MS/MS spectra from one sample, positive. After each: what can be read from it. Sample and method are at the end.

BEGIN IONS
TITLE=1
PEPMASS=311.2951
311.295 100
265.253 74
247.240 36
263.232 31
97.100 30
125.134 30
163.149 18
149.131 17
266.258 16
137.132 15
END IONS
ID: Precursor loses C2H6O to 265.253. Fragment formulas: 265.253 C18H33O+, 247.240 C18H31+. Probably FA 18:1 ethyl ester, C20H38O2, as [M+H]+. tR 0.8 min.

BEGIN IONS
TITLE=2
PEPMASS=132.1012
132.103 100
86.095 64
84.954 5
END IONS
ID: Precursor loses CH2O2 to 86.095. C6H14NO2+; most likely C6H13NO2 as [M+H]+. No structure assigned. This scan alone may not settle the call. tR 0.4 min.
Ranked candidates for C6H13NO2 [M+H]+: Isoleucine, CCC(C)C(N)C(=O)O 0.27; Leucine, CC(C)CC(N)C(=O)O 0.04; not listed 0.69

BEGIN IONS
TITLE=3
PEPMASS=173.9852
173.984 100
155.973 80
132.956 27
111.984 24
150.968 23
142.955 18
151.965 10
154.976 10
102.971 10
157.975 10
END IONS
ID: Reads as inorganic or metal-containing ion. tR 0.9 min.

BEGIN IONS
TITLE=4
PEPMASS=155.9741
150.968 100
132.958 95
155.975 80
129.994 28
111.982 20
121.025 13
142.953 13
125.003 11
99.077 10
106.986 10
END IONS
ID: Reads as inorganic or metal-containing ion. tR 0.4 min.

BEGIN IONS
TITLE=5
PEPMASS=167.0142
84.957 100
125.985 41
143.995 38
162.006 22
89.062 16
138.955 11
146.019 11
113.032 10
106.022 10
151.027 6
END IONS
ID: Probably not a sample metabolite as such: manganese adduct ion, MnC6H10NO+. tR 0.5 min.

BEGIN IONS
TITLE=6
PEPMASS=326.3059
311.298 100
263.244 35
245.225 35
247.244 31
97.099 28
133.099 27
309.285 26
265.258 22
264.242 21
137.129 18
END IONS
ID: Fragment formulas: 247.244 C18H31+, 245.225 C18H29+. Ion formula probably C20H40NO2+. Much of the strong signal is not assigned to this ion. tR 0.8 min.

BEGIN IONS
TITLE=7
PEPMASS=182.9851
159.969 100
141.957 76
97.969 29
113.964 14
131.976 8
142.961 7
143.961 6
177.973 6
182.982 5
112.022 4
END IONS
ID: Reads as inorganic or metal-containing ion. tR 0.4 min.

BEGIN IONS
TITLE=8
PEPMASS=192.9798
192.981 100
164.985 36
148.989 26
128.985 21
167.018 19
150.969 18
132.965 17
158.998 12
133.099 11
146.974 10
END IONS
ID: Precursor loses CO to 164.985, C2H2O to 150.969, CO2 to 148.989, CH2O2 to 146.974. tR 0.7 min.

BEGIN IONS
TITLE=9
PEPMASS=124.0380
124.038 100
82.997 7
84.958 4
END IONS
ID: The ion is C6H6NO2+. This scan alone may not settle the call. tR 0.3 min.

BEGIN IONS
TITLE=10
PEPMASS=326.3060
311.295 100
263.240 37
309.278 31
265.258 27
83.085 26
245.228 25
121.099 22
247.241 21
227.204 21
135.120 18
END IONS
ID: Precursor loses NH3 to 309.278. Assigned ions: 309.278 C20H37O2+, 263.240 C18H31O+. The ion is C20H40NO2+. tR 0.3 min.

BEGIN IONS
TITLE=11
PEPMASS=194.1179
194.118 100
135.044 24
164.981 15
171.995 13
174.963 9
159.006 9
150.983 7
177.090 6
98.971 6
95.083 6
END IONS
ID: Precursor loses NH3 to 177.090, C3H9N to 135.044. Ion formula probably C11H16NO2+. tR 0.4 min.

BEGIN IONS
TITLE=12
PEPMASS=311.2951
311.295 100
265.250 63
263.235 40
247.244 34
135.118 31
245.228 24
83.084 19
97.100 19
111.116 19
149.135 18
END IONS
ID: Fragment formulas: 265.250 C18H33O+, 263.235 C18H31O+, 247.244 C18H31+, 245.228 C18H29+, 135.118 C10H15+, 97.100 C7H13+. Probably FA 18:1 ethyl ester, C20H38O2, as [M+H]+. tR 0.3 min.

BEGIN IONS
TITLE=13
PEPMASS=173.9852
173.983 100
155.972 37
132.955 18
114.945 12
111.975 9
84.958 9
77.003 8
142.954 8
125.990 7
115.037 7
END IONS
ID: Reads as inorganic or metal-containing ion. This scan alone may not settle the call. tR 0.3 min.

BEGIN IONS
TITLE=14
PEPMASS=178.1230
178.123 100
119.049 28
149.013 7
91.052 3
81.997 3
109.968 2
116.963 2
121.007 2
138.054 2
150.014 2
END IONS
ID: Precursor loses C3H9N to 119.049. Ion formula probably C11H16NO+. tR 0.3 min.

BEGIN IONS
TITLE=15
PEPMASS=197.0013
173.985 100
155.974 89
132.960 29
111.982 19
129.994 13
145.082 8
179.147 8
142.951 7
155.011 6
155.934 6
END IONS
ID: Reads as inorganic or metal-containing ion. tR 0.4 min.

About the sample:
MS platform: maXis
Method: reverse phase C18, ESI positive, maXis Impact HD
Run type: blank
Project: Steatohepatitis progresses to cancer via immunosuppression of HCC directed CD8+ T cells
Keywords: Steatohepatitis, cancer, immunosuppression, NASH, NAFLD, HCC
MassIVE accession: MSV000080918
